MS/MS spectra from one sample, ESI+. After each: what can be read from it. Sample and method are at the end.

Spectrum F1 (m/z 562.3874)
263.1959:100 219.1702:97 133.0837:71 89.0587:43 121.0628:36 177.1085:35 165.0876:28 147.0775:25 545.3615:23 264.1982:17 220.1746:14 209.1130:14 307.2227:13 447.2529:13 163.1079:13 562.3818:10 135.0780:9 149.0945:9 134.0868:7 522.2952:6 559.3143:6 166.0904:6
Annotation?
Neutral losses: NH3 to 545.3615. Fragments with one fitting formula: 89.0587 C4H9O2+. Often a marker: 89.0587 (polyethylene glycol unit); isomers are possible. RT = 6.4 min

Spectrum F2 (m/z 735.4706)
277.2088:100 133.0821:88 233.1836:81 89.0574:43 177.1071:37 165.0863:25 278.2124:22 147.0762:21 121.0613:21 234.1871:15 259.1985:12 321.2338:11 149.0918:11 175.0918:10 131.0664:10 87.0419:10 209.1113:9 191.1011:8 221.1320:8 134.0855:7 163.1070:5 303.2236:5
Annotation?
Fragments with one fitting formula: 163.1070 C6H15N2O3+, 149.0918 C5H13N2O3+. RT = 6.6 min

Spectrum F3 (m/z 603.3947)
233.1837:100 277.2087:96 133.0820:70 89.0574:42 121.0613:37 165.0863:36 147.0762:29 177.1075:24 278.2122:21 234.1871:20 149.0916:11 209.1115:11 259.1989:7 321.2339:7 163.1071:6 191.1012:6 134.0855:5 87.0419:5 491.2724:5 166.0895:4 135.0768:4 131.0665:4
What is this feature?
Fragments with one fitting formula: 163.1071 C6H15N2O3+, 149.0916 C5H13N2O3+. RT = 6.6 min

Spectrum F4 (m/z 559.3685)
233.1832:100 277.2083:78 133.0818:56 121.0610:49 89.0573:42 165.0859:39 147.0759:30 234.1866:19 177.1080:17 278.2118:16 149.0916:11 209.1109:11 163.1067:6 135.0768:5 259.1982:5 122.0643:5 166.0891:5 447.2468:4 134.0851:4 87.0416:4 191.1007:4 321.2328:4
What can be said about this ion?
Fragments with one fitting formula: 163.1067 C6H15N2O3+, 149.0916 C5H13N2O3+, 147.0759 C5H11N2O3+. RT = 6.6 min

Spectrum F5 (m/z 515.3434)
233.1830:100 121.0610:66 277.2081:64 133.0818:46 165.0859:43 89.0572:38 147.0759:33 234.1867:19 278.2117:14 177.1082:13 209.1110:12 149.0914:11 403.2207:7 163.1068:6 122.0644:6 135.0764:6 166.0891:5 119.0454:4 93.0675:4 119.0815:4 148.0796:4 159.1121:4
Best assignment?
Fragments with one fitting formula: 163.1068 C6H15N2O3+, 149.0914 C5H13N2O3+, 147.0759 C5H11N2O3+. RT = 6.6 min

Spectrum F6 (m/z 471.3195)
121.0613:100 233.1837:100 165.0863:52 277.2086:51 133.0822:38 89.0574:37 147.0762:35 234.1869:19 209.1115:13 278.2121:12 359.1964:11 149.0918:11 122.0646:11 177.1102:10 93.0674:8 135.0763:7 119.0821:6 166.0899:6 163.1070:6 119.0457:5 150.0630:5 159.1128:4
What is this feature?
Best ion formula, uncertain: C21H48N2O7P+. Another ion of the same compound would help confirm this. RT = 6.7 min

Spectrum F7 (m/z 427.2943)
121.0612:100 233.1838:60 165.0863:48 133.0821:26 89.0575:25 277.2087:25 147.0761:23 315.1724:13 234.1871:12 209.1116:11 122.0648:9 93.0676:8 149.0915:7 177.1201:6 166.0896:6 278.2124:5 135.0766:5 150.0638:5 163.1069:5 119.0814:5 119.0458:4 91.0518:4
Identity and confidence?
Fragments with one fitting formula: 149.0915 C5H13N2O3+, 147.0761 C5H11N2O3+. RT = 6.7 min

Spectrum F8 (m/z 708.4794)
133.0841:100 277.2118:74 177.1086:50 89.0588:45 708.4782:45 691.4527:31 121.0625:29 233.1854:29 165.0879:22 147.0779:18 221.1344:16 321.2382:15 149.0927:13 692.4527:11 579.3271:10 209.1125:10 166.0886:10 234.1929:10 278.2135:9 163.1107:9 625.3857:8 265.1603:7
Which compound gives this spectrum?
Neutral losses: NH3 to 691.4527. Fragments with one fitting formula: 89.0588 C4H9O2+. Often a marker: 89.0588 (polyethylene glycol unit); isomers are possible. RT = 6.8 min

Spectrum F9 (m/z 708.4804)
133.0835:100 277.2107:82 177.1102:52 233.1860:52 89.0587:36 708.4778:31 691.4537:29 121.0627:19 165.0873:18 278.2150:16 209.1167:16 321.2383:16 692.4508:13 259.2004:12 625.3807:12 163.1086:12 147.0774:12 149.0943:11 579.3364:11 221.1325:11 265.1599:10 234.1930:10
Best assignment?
Neutral losses: NH3 to 691.4537. Fragments with one fitting formula: 89.0587 C4H9O2+. Often a marker: 89.0587 (polyethylene glycol unit); isomers are possible. RT = 6.8 min

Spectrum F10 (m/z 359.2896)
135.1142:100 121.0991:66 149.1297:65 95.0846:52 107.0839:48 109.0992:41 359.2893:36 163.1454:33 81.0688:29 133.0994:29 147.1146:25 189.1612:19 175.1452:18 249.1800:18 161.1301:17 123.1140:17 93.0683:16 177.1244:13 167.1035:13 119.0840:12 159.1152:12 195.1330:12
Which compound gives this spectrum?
Fragments with one fitting formula: 95.0846 C7H11+, 81.0688 C6H9+. RT = 6.9 min

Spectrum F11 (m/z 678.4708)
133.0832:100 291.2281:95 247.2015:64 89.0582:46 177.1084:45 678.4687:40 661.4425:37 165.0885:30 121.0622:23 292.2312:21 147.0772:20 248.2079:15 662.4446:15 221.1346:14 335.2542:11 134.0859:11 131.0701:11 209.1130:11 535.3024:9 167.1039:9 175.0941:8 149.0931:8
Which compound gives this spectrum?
Best ion formula, uncertain: C35H69NO9P+. The call may need more than this one scan. Much of the strong signal is not assigned to this ion. RT = 6.9 min

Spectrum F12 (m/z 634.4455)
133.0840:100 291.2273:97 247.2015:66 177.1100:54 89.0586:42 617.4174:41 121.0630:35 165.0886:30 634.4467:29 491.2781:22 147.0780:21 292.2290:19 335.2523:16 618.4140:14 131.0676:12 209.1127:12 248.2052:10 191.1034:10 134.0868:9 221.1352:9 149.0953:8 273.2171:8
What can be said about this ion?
Neutral losses: NH3 to 617.4174. Fragments with one fitting formula: 89.0586 C4H9O2+. Often a marker: 89.0586 (polyethylene glycol unit); isomers are possible. Formula candidates: C32H64N3O7S+, score 0.12. RT = 6.9 min

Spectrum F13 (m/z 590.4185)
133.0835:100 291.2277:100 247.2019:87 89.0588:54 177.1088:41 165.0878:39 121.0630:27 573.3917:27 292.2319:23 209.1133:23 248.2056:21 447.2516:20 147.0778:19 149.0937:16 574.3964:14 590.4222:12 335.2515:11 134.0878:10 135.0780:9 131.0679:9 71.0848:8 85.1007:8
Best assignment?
Neutral losses: NH3 to 573.3917. Fragments with one fitting formula: 89.0588 C4H9O2+, 85.1007 C6H13+, 71.0848 C5H11+. Often a marker: 89.0588 (polyethylene glycol unit); isomers are possible. RT = 7.0 min

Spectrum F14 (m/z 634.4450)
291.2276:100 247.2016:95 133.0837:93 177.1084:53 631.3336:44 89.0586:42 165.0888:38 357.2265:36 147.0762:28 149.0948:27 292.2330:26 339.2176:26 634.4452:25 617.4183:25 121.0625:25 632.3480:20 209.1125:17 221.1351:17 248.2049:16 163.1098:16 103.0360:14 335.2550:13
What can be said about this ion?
Neutral losses: NH3 to 617.4183. Fragments with one fitting formula: 147.0762 C5H11N2O3+, 89.0586 C4H9O2+. Often a marker: 89.0586 (polyethylene glycol unit); isomers are possible. RT = 7.0 min

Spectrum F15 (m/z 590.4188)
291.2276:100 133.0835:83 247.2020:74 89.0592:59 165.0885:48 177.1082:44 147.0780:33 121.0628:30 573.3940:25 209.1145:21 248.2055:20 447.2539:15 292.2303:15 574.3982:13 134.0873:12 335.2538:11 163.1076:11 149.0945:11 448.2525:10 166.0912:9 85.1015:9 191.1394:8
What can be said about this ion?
Fragments with one fitting formula: 89.0592 C4H9O2+, 85.1015 C6H13+. Often a marker: 89.0592 (polyethylene glycol unit); isomers are possible. RT = 7.0 min

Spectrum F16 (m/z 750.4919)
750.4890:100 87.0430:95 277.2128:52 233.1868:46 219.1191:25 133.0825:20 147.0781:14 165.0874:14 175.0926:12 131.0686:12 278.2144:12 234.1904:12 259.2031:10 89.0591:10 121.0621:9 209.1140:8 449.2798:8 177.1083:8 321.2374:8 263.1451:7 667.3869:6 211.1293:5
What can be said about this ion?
Fragments with one fitting formula: 89.0591 C4H9O2+, 87.0430 C4H7O2+. RT = 7.1 min

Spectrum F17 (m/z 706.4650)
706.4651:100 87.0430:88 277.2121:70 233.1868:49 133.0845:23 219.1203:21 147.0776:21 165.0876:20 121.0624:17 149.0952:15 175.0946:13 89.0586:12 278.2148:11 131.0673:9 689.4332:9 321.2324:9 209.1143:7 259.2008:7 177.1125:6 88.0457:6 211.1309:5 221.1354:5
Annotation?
Fragments with one fitting formula: 89.0586 C4H9O2+, 87.0430 C4H7O2+. RT = 7.1 min

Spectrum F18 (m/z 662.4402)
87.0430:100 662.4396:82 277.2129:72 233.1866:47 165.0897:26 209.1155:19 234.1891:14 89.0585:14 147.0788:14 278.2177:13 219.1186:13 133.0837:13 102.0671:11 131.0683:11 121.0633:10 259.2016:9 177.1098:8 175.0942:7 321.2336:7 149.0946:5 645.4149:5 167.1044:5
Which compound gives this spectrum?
Fragments with one fitting formula: 89.0585 C4H9O2+, 87.0430 C4H7O2+. RT = 7.2 min

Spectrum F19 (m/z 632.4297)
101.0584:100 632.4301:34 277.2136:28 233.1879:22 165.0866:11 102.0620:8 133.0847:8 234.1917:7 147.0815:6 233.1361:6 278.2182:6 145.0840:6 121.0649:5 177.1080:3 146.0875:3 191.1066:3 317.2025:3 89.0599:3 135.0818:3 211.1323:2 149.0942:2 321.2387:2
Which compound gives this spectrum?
Formula candidates: C32H62N3O7S+, score 0.19. RT = 7.4 min

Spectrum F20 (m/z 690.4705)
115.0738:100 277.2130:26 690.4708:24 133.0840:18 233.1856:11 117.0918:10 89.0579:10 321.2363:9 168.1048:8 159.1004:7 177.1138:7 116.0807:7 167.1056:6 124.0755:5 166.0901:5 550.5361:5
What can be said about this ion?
Fragments with one fitting formula: 124.0755 C7H10NO+, 116.0807 C4H10N3O+. RT = 7.7 min

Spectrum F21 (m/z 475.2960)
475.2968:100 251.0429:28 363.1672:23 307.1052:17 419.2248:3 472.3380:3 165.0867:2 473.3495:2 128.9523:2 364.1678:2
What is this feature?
Best ion formula, uncertain: C28H44O4P+. A better scan would help confirm this. RT = 7.9 min

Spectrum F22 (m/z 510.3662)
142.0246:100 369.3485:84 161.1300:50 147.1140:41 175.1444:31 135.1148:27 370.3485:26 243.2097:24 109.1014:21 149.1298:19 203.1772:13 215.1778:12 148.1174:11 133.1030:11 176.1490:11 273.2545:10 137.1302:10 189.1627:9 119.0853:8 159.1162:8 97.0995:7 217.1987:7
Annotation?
Fragments with one fitting formula: 159.1162 C12H15+, 119.0853 C9H11+, 109.1014 C8H13+. RT = 7.9 min

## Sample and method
Sample origin: Homo sapiens
MS platform: maXis
Preparation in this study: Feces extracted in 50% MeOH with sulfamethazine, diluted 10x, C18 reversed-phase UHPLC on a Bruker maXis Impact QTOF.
Sample: clinical group: HIV infection with opioid and methamphetamine addiction; extract: 50% methanol; method: C18 RP-UHPLC, Bruker maXis Impact; material: feces; treatment: with buffer
Title: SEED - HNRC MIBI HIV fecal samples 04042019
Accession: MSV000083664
